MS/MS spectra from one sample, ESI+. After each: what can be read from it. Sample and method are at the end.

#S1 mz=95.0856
strong (>30%): 95.0856 [precursor] 67.0546 [C5H7+ (loss of C2H4)] 55.0548 [C4H7+ (loss of C3H4)] 68.0498
medium (5-30%): 93.0700 53.9980 69.0452 81.0575
weak (<5%): 72.0282 87.9855 81.9358 82.0683 53.9869
C7H11+; most likely C7H12O as [M+H-H2O]+. No structure assigned. A better scan would help confirm this. Estimated probability 0.82. Retention time: 157 s.
Candidates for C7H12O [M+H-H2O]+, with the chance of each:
  19% 2E,4Z-Heptadien-1-ol, CCC=CC=CCO
  81% none of these

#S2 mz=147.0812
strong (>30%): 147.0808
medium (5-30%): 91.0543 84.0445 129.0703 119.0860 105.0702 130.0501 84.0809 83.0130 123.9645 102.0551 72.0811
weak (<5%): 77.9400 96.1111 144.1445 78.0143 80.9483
Losses from the precursor: H2O to 129.0703, CO to 119.0860, C2H2O to 105.0702. Small ions: 129.0703 C10H9+, 119.0860 C9H11+, 105.0702 C8H9+, 91.0543 C7H7+, 84.0809 C5H10N+, 72.0811 C4H10N+. Formula: undetermined. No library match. Retention time: 218 s.

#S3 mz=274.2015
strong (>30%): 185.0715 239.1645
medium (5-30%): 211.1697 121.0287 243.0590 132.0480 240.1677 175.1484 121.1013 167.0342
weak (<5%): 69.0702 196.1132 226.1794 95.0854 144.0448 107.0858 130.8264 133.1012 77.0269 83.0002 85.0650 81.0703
Losses from the precursor: H2O + NH3 to 239.1645. Formula: undetermined. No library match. Retention time: 228 s.

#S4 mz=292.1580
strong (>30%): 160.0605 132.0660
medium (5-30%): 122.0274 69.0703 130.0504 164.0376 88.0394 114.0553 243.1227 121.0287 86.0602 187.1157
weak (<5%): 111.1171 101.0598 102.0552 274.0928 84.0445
Ranked ion formulas (unconfirmed): C13H26NO4S+ (91% of fragment height). If right, neutral C13H25NO4S, [M+H]+. Under C13H26NO4S+: assigned ions: 187.1157 C10H19OS+, 164.0376 C5H10NO3S+, 160.0605 C6H10NO4+, 132.0660 C5H10NO3+, 130.0504 C5H8NO3+, 122.0274 C3H8NO2S+, 121.0287 C7H5O2+, 114.0553 C5H8NO2+, 111.1171 C8H15+, 102.0552 C4H8NO2+, 101.0598 C5H9O2+, 88.0394 C3H6NO2+, 86.0602 C4H8NO+, 69.0703 C5H9+. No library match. Retention time: 196 s.

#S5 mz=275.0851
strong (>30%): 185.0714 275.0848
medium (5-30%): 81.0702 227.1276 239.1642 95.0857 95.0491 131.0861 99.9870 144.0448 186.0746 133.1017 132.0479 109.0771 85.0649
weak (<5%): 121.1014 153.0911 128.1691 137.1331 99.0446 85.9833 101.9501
Small ions: 133.1017 C10H13+, 131.0861 C10H11+, 95.0857 C7H11+, 85.0649 C5H9O+, 81.0702 C6H9+. Ranked ion formulas (unconfirmed): C14H15N2O2S+ (65% of fragment height). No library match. Retention time: 230 s.

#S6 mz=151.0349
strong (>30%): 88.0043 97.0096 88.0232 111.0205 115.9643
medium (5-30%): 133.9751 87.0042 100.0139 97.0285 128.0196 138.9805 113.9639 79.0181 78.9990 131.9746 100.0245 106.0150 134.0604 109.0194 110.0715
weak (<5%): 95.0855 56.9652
Small ions: 97.0285 C5H5O2+. Formula: undetermined. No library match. Retention time: 232 s.

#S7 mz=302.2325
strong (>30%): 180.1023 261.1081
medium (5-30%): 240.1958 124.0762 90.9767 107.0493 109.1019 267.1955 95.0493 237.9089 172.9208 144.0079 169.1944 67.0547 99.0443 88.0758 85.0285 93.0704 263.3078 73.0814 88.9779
Small ions: 109.1019 C8H13+, 99.0443 C5H7O2+, 95.0493 C6H7O+, 93.0704 C7H9+, 88.0758 C4H10NO+, 85.0285 C4H5O2+, 67.0547 C5H7+. Formula: undetermined. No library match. Retention time: 210 s.

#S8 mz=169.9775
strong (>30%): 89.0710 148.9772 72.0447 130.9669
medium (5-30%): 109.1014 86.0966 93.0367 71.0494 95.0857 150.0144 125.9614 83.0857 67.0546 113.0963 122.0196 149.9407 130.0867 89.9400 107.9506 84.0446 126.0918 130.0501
Formula: undetermined. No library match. Retention time: 215 s.

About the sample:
Organism: Mus musculus
Instrument: Q Exactive
Material: blood plasma
Time: 10 weeks
Title: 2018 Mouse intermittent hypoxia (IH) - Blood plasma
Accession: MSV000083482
